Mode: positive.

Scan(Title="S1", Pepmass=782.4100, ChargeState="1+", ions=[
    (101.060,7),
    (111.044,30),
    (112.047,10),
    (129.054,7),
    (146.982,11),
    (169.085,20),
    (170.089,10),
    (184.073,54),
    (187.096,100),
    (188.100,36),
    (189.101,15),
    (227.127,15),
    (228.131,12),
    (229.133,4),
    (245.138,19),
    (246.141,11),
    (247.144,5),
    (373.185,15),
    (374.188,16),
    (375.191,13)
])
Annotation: By mass alone: 129.054 C6H9O3+, 111.044 C6H7O2+, 101.060 C5H9O2+. Observed at 9.0 min.

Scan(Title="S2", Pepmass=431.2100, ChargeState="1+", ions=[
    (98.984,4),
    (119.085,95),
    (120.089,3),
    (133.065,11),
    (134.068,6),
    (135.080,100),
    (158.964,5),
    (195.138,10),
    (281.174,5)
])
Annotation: By mass alone: 135.080 C9H11O+, 119.085 C9H11+. Observed at 9.3 min.

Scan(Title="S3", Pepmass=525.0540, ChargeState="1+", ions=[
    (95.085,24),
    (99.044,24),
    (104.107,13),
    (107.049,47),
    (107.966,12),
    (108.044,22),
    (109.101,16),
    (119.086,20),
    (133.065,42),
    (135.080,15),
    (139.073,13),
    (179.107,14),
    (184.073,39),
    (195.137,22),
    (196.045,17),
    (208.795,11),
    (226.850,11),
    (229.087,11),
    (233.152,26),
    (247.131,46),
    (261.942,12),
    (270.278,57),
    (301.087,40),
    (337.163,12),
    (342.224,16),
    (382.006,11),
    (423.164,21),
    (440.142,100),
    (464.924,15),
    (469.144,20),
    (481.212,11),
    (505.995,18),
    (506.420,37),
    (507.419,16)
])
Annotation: By mass alone: 135.080 C9H11O+, 119.086 C9H11+, 109.101 C8H13+, 108.044 C6H6NO+, 107.049 C7H7O+, 104.107 C5H14NO+, 99.044 C5H7O2+, 95.085 C7H11+. Observed at 9.6 min.

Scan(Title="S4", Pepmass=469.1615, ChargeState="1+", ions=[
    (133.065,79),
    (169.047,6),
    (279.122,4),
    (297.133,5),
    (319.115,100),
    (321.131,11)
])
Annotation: Tentative formulas, best first: C27H26NaO6+ (76% of fragment height). Observed at 10.1 min.

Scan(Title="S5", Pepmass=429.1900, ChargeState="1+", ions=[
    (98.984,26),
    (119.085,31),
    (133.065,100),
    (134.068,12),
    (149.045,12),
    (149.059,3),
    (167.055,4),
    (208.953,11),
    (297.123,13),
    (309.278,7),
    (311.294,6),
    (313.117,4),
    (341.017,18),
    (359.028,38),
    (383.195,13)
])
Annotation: Reads as metal adduct ion. Observed at 10.9 min.

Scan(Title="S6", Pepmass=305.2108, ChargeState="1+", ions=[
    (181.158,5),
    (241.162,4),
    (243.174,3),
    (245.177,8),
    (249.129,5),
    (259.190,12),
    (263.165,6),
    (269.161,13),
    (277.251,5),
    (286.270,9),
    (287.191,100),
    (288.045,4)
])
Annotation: Best ion formula, uncertain: C19H29O3+. Some main peaks are unassigned, so the spectrum may be mixed. Observed at 11.6 min.

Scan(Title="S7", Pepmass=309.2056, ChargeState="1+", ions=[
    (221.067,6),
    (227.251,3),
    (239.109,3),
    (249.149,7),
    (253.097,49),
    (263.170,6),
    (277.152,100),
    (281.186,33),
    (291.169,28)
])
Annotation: Ion formula C18H29O4+; adduct and structure open. A better scan would help confirm this. Some main peaks are unassigned, so the spectrum may be mixed. Observed at 11.7 min.

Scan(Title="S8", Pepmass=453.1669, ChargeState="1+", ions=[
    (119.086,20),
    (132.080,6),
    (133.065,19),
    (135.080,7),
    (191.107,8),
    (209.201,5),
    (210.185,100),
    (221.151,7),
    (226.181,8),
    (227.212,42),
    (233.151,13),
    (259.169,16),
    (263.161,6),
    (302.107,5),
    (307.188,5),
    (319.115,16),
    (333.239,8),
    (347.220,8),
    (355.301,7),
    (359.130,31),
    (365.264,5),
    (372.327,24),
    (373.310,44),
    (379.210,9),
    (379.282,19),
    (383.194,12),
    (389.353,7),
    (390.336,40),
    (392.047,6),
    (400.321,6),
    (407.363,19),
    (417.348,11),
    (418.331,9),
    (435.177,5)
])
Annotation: By mass alone: 135.080 C9H11O+, 132.080 C9H10N+, 119.086 C9H11+. Observed at 11.9 min.

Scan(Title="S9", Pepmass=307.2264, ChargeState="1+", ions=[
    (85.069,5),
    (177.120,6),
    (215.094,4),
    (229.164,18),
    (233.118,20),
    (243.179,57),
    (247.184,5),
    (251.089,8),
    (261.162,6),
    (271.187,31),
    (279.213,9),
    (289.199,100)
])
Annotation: Ion formula C19H31O3+; adduct and structure open. A better scan would help confirm this. Some main peaks are unassigned, so the spectrum may be mixed. Observed at 11.9 min.

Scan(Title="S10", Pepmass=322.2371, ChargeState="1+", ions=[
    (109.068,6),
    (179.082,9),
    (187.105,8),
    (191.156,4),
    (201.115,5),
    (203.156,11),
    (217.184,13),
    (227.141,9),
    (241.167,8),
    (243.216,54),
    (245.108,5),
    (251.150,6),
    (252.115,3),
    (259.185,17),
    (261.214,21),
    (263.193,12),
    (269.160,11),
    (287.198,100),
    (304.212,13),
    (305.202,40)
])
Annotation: Best ion formula, uncertain: C19H32NO3+. Observed at 12.0 min.

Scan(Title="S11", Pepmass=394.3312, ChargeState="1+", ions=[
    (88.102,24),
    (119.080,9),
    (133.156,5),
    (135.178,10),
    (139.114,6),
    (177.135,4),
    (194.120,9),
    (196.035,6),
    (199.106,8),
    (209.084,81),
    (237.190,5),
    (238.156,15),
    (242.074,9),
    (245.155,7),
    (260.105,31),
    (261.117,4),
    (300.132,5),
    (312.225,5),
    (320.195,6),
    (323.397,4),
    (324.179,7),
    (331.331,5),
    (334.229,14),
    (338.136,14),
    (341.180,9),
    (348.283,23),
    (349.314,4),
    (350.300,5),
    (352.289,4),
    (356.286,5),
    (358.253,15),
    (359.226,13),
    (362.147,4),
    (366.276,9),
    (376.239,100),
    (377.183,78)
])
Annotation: Best ion formula, uncertain: C24H44NO3+. Some main peaks are unassigned, so the spectrum may be mixed. Observed at 12.0 min.

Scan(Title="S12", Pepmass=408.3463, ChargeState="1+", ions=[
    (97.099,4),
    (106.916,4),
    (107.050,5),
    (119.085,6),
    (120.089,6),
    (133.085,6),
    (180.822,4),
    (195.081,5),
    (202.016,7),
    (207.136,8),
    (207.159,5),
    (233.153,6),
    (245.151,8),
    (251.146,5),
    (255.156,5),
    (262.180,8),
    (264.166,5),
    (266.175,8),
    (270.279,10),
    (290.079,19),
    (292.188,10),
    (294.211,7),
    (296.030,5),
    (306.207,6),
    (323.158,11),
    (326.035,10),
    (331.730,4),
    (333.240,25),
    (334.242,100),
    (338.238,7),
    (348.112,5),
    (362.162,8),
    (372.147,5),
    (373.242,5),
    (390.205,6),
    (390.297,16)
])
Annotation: Best ion formula, uncertain: C25H46NO3+. Observed at 12.1 min.

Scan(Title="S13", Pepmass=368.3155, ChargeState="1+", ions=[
    (95.086,6,"C7H11+"),
    (106.086,5),
    (109.101,5,"C8H13+"),
    (119.085,4,"C9H11+"),
    (121.102,3),
    (123.117,5,"C9H15+"),
    (127.112,3),
    (133.065,100,"C9H9O+"),
    (134.068,61),
    (175.075,10),
    (176.079,7),
    (213.163,3),
    (270.278,15,"C17H36NO+"),
    (288.289,8,"C17H38NO2+"),
    (291.191,4),
    (292.196,8),
    (315.268,4),
    (332.228,9),
    (333.278,35,"C22H37O2+"),
    (350.215,14),
    (350.305,5,"C22H40NO2+"),
    (351.286,17)
])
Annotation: Ion C22H42NO3+, likely [M+NH4]+ of C22H38O3; structure open. Observed at 13.1 min.

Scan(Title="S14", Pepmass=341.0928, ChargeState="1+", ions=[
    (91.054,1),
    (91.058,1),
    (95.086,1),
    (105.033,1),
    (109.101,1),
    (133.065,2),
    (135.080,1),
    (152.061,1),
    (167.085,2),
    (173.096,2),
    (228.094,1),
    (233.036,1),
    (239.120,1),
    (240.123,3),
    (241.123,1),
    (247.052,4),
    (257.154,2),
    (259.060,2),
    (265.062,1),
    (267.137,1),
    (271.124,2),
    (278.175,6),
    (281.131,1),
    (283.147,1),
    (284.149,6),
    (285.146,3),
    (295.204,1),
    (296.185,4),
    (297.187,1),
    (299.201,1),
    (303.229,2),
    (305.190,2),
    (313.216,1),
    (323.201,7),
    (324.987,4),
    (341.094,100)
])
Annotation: By mass alone: 135.080 C9H11O+, 109.101 C8H13+, 95.086 C7H11+, 91.054 C7H7+. Observed at 13.3 min.

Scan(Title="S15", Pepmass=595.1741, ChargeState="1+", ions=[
    (121.029,20,"C7H5O2+"),
    (213.055,37,"C13H9O3+"),
    (218.824,2),
    (221.987,2),
    (393.360,2),
    (409.106,50,"C26H17O5+"),
    (501.132,12,"C32H21O6+"),
    (567.131,2),
    (595.175,100,"precursor")
])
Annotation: Best ion formula, uncertain: C38H27O7+. Observed at 13.4 min.

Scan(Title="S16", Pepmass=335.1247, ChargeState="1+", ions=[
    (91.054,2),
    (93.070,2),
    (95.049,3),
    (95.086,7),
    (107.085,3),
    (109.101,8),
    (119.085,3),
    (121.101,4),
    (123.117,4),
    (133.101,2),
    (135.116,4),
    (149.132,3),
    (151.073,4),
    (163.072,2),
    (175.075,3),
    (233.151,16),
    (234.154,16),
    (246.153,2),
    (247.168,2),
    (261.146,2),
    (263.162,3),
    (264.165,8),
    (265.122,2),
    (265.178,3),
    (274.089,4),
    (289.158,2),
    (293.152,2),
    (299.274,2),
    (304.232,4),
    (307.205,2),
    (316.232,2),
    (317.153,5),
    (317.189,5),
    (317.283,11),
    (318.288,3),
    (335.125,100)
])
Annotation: Ion formula C19H20NaO4+; adduct and structure open. Another ion of the same compound would help confirm this. Observed at 13.5 min.

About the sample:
Organism: Homo sapiens
Instrument: LTQ Orbitrap Velos
Preparation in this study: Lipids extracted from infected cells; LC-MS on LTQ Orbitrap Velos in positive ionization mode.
Treatment: icSARS-CoV delta ORF6 mutant infection
Material: cells
Strain: 2B4
Dose: MOI 5
Method: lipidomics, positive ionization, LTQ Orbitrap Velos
Time: 24 h post-infection
Data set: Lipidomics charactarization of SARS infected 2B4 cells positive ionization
Keywords: proteomics
Repository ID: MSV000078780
